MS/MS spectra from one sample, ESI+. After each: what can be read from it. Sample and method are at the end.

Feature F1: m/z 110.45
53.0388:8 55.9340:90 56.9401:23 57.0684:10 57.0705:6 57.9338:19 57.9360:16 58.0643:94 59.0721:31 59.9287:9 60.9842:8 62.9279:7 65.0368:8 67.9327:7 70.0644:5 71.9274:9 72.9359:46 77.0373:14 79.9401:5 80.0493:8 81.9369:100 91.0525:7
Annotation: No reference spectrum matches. Formula: undetermined. Observed at 12.6 min.

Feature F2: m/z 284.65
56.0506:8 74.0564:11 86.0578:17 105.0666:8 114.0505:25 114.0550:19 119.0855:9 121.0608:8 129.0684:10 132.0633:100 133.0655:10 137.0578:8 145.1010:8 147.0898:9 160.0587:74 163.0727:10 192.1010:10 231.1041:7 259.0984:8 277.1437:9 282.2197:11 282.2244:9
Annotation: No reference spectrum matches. Formula: undetermined. Observed at 12.5 min.

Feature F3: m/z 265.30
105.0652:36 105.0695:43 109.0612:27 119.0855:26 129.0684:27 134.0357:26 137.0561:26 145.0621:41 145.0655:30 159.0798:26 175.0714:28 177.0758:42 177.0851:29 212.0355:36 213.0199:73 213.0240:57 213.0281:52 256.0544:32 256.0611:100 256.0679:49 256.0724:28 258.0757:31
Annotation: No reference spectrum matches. Formula: undetermined. Observed at 12.5 min.

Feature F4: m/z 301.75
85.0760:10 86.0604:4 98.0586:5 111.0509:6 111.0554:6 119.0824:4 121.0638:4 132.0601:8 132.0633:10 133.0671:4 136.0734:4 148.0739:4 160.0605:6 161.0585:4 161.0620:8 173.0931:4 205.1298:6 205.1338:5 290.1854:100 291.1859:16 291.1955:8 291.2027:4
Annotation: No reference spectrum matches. Formula: undetermined. Low-mass fragments fit 85.0760 C4H9N2+. Observed at 12.5 min.

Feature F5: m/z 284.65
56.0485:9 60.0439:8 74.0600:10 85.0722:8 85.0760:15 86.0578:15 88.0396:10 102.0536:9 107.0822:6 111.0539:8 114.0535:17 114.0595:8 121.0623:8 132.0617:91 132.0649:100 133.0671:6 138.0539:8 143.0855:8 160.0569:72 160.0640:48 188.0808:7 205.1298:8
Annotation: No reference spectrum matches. Formula: undetermined. Low-mass fragments fit 74.0600 C3H8NO+. Observed at 12.5 min.

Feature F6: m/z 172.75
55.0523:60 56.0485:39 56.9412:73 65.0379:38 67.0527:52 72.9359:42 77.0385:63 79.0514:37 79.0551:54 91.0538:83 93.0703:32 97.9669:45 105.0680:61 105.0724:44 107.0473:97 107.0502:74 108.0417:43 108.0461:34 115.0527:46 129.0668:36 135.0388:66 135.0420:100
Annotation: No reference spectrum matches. Formula: undetermined. Observed at 12.5 min.

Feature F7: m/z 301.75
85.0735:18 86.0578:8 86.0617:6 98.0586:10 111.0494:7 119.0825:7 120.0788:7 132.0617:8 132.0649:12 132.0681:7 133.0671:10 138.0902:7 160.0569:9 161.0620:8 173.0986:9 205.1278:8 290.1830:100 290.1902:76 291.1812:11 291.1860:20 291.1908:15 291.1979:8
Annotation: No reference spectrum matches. Formula: undetermined. Observed at 12.5 min.

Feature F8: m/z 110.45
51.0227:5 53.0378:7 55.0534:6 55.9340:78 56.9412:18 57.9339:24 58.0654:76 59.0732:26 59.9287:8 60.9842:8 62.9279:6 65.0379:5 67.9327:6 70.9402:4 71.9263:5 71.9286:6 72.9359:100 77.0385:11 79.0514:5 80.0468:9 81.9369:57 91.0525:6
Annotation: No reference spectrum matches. Formula: undetermined. Observed at 12.5 min.

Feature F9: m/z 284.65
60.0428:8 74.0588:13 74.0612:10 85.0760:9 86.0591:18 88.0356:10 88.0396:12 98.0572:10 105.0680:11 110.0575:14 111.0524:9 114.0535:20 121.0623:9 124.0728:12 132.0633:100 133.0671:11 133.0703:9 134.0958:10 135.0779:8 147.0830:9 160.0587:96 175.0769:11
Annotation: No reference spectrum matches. Formula: undetermined. Observed at 12.5 min.

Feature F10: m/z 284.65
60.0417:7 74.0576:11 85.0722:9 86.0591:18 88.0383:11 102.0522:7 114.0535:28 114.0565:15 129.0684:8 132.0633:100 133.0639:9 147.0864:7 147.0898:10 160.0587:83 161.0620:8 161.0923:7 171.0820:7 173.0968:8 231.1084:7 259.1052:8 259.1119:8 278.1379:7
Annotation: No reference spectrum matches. Formula: undetermined. Observed at 12.5 min.

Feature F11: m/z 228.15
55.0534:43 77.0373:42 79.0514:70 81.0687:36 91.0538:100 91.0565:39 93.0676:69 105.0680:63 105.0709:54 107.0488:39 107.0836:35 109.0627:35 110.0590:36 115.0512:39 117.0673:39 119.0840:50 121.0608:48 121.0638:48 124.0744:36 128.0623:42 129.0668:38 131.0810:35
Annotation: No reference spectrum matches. Formula: undetermined. Low-mass fragments fit 91.0538 C7H7+. Commonly read as 91.0538 (benzyl or tropylium), though other structures fit. Observed at 12.5 min.

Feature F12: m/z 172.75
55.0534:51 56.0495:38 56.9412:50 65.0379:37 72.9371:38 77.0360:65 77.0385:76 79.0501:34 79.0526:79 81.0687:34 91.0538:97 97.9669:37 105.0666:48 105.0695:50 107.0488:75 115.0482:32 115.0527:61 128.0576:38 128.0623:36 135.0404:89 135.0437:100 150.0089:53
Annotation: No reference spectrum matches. Formula: undetermined. Observed at 12.6 min.

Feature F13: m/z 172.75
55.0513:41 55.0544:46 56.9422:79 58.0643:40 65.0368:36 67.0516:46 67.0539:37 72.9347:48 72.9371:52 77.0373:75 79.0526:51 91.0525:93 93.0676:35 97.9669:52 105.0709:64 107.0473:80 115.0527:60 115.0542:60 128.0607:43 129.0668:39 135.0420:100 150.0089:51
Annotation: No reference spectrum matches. Formula: undetermined. Observed at 12.5 min.

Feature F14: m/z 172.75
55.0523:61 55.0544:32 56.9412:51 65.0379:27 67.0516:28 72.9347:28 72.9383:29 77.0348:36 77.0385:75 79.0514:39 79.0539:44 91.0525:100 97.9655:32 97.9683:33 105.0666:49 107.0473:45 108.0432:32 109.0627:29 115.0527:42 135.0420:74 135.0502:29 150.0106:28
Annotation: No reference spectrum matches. Formula: undetermined. Observed at 12.5 min.

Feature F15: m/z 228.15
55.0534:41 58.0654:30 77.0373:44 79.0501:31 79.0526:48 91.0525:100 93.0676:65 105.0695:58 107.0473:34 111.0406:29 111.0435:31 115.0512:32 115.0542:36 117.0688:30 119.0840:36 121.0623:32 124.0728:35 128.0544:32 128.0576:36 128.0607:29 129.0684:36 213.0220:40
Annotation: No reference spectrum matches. Formula: undetermined. Low-mass fragments fit 115.0542 C9H7+, 105.0695 C8H9+, 58.0654 C3H8N+. Observed at 12.5 min.

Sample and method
Organism listed for the study: Water
Method: in-house method, reversed-phase LC-HRMS
Material: drinking water passive sampler extract
MassIVE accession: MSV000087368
